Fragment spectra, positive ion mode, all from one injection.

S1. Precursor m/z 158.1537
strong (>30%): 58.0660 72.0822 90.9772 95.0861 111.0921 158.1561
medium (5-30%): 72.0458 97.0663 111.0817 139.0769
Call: Ion C9H20NO+, likely [M+H]+ of C9H19NO; structure open. Eluted at 4.3 min.

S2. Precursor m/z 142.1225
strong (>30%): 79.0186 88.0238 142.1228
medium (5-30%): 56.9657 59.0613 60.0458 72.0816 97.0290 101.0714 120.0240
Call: Ion C8H16NO+, likely [M+H]+ of C8H15NO; structure open. Much of the strong signal is not assigned to this ion. Eluted at 4.8 min.

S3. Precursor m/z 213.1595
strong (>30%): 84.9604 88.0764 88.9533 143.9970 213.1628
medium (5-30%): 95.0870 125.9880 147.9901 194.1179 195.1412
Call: The ion is C11H21N2O2+. Another ion of the same compound would help confirm this. Much of the strong signal is not assigned to this ion. Eluted at 3.9 min.

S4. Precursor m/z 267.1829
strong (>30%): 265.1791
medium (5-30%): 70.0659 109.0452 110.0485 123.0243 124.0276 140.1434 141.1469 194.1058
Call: Small ions: 140.1434 C9H18N+, 70.0659 C4H8N+. Eluted at 6.1 min.

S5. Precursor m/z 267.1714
strong (>30%): 98.9847 [H4O4P+]
medium (5-30%): 59.0504 [C3H7O+]
Call: [M+H]+ of C12H27O4P; probably Tributyl phosphate, CCCCOP(=O)(OCCCC)OCCCC or a near isomer. Class: Organic phosphoric acids and derivatives. (p = 0.79). Eluted at 3.3 min.
Candidates for C12H27O4P [M+H]+, with the chance of each: Tributyl phosphate, CCCCOP(=O)(OCCCC)OCCCC, p=39%; Triisobutyl phosphate, CC(C)COP(=O)(OCC(C)C)OCC(C)C, p=6%; other, p=55%

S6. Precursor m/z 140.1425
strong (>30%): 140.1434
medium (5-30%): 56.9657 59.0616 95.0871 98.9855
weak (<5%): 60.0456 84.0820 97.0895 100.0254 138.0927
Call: Not annotated. Eluted at 6.1 min.

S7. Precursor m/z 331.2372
strong (>30%): 140.1434 [C9H18N+]
medium (5-30%): 98.9847 141.1468 242.1542 [C16H20NO+ (loss of C4H11NO)] 331.2382 [C20H31N2O2+ precursor]
Call: Best ion formula, uncertain: C20H31N2O2+. (p = 0.69). Eluted at 5.8 min.

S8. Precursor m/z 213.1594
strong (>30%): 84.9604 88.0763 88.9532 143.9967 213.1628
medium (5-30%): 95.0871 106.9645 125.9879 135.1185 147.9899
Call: Best ion formula, uncertain: C11H21N2O2+. The call may need more than this one scan. Much of the strong signal is not assigned to this ion. Eluted at 4.9 min.

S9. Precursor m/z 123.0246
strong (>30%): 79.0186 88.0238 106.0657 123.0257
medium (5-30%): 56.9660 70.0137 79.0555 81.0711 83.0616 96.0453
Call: No confident match or formula. Eluted at 6.1 min.

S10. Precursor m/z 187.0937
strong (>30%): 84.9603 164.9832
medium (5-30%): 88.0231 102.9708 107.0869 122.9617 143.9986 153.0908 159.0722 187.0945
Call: Unassigned. Eluted at 4.3 min.

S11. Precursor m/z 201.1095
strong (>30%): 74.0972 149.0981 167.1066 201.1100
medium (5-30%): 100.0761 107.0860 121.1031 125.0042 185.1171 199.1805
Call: Best ion formula, uncertain: C8H18NaO4+. Another ion of the same compound would help confirm this. Much of the strong signal is not assigned to this ion. Eluted at 6.0 min.

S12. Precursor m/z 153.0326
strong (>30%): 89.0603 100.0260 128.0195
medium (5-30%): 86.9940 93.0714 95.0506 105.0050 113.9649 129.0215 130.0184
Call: Small ions: 89.0603 C4H9O2+. Possible markers: 89.0603 (polyethylene glycol unit). Eluted at 5.2 min.

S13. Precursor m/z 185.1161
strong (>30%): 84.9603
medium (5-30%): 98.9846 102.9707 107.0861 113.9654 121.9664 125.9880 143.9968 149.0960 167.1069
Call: Precursor loses H2O to 167.1069. Small ions: 107.0861 C8H11+. Eluted at 4.7 min.

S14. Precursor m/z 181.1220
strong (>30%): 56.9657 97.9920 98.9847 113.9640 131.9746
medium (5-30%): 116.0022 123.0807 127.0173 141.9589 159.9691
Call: No confident match or formula. Eluted at 6.0 min.

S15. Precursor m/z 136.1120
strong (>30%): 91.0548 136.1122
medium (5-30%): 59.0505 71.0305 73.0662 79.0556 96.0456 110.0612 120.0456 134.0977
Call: The ion is C9H14N+. Eluted at 4.0 min.

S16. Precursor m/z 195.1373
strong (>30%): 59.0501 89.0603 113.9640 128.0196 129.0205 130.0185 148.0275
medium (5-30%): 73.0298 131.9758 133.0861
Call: Ion C12H19O2+, likely [M+H]+ of C12H18O2; structure open. Eluted at 3.8 min.

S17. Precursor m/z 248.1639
strong (>30%): 59.0500 [C3H7O+] 84.9603 121.0652 [C8H9O+] 248.1648 [C15H22NO2+ precursor]
medium (5-30%): 57.0713 [C4H9+] 101.0611 [C5H9O2+] 112.1137 [C7H14N+] 143.9988 175.1144 203.1094
Call: Ion C15H22NO2+, likely [M+H]+ of C15H21NO2; structure open. Class: Organooxygen compounds. A better scan would help confirm this. (p = 0.92). Eluted at 3.9 min.
Candidates for C15H21NO2 [M+H]+, with the chance of each: 1-(4-methoxyphenyl)-2-pyrrolidin-1-ylbutan-1-one, CCC(C(=O)c1ccc(OC)cc1)N1CCCC1, p=41%; other, p=59%

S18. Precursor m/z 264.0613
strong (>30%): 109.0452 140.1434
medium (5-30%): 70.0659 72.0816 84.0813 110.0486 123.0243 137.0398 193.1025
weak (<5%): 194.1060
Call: Small ions: 84.0813 C5H10N+, 70.0659 C4H8N+. Possible markers: 70.0659 (proline immonium). Eluted at 6.1 min.

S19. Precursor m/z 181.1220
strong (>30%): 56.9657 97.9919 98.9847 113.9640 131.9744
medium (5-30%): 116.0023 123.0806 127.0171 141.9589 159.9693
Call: Ion C11H17O2+, likely [M+H]+ of C11H16O2; structure open. Much of the strong signal is not assigned to this ion. Eluted at 5.0 min.

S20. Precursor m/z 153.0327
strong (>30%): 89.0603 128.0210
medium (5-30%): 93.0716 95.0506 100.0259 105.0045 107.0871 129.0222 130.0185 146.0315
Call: Small ions: 89.0603 C4H9O2+. Possible markers: 89.0603 (polyethylene glycol unit). Eluted at 4.2 min.

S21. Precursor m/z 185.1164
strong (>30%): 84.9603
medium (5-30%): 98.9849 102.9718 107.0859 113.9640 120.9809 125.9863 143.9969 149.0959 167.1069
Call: Best ion formula, uncertain: C10H17O3+. Another ion of the same compound would help confirm this. Much of the strong signal is not assigned to this ion. Eluted at 4.2 min.

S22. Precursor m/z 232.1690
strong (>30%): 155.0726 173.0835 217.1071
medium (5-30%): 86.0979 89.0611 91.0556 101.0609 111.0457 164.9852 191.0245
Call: Small ions: 91.0556 C7H7+, 89.0611 C4H9O2+, 86.0979 C5H12N+. Possible markers: 86.0979 (leucine or isoleucine immonium). Eluted at 4.8 min.

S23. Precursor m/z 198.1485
strong (>30%): 74.0972 [C4H12N+] 100.0763 [C5H10NO+ (loss of C6H10O)]
medium (5-30%): 83.0871 [C6H11+] 90.9782 106.9935 125.0042 135.1169 [C10H15+ (loss of CH5NO2)] 157.0856 158.0030 158.1544
Call: Best ion formula, uncertain: C11H20NO2+. (p = 0.72). Eluted at 5.7 min.

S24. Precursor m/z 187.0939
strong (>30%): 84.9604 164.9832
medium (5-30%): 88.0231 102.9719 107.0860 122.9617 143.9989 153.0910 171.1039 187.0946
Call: Not annotated. Eluted at 4.7 min.

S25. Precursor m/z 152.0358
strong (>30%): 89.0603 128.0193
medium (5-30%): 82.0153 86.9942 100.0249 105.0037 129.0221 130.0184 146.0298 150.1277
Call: Small ions: 89.0603 C4H9O2+. Possible markers: 89.0603 (polyethylene glycol unit). Eluted at 4.2 min.

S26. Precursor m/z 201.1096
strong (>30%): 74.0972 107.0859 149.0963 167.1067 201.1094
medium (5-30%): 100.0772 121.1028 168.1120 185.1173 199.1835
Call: Best ion formula, uncertain: C8H18NaO4+. Another ion of the same compound would help confirm this. Much of the strong signal is not assigned to this ion. Eluted at 5.3 min.

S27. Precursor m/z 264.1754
strong (>30%): 190.1025 [C12H13FN+ (loss of C4H10O)] 246.1651 [C16H21FN+ (loss of H2O)] 264.1759 [C16H23FNO+ precursor]
medium (5-30%): 59.0505 [C3H7O+] 72.0819 [C4H10N+] 90.9779 151.0576 188.0898 204.1220 247.1700
Call: Ion C16H23FNO+, likely [M+H]+ of C16H22FNO; structure open. Class: Organooxygen compounds. A better scan would help confirm this. (p = 0.88). Eluted at 5.5 min.
Candidates for C16H22FNO [M+H]+, with the chance of each: 1-(4-fluorophenyl)-2-pyrrolidin-1-ylhexan-1-one, CCCCC(C(=O)c1ccc(F)cc1)N1CCCC1, p=37%; other, p=63%

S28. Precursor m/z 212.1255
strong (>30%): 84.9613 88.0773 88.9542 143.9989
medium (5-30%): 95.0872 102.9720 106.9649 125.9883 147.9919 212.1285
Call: Small ions: 88.0773 C4H10NO+. Eluted at 3.8 min.

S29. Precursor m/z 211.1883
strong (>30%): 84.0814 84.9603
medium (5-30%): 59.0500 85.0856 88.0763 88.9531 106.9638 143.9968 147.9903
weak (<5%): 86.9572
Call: No annotation. Eluted at 3.6 min.

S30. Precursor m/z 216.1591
strong (>30%): 111.0444 [C6H7O2+] 155.0703 173.0808 181.1230 [C11H17O2+ (loss of H2O + NH3)] 198.1488 [C11H20NO2+ (loss of H2O)]
medium (5-30%): 83.0507 [C5H7O+] 101.0611 [C5H9O2+] 129.0563 [C6H9O3+ (loss of C5H13N)] 135.1184 [C10H15+ (loss of CH7NO3)] 199.0995
Call: The ion is C11H22NO3+. (p = 0.97). Eluted at 5.7 min.

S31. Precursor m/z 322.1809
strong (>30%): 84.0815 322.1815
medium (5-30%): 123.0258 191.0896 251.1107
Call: Small ions: 84.0815 C5H10N+. Possible markers: 84.0815 (lysine or pipecolate immonium). Candidate ion formulas, none certain: C18H28NO2S+ 0.10. Eluted at 6.0 min.

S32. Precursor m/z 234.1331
strong (>30%): 101.0603 [C5H9O2+] 111.0456 [C6H7O2+] 155.0703 [C8H11O3+ (loss of C2H9NO2)] 170.9577 173.0835 217.1069 [C10H17O5+ (loss of NH3)]
medium (5-30%): 59.0504 [C3H7O+] 89.0608 [C4H9O2+] 152.9486 218.1138
Call: Tentatively Lactone G (AA-DEG), O=C1CCCCC(=O)OCCOCCO1 (C10H16O5, [M+NH4]+). (p = 0.63). Eluted at 4.9 min.
Candidates for C10H16O5 [M+NH4]+, with the chance of each: Lactone G (AA-DEG), O=C1CCCCC(=O)OCCOCCO1, p=63%; other, p=37%

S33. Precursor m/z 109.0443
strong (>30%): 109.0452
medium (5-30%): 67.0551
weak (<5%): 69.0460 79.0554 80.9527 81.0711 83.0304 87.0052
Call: Unknown. Eluted at 6.1 min.

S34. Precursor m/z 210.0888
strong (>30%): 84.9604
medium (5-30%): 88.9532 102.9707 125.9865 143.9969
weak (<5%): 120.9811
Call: The ion is C9H17KNO2+. Another ion of the same compound would help confirm this. Much of the strong signal is not assigned to this ion. Eluted at 3.8 min.

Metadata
Study organism: Law enforcement seizures, Powder
This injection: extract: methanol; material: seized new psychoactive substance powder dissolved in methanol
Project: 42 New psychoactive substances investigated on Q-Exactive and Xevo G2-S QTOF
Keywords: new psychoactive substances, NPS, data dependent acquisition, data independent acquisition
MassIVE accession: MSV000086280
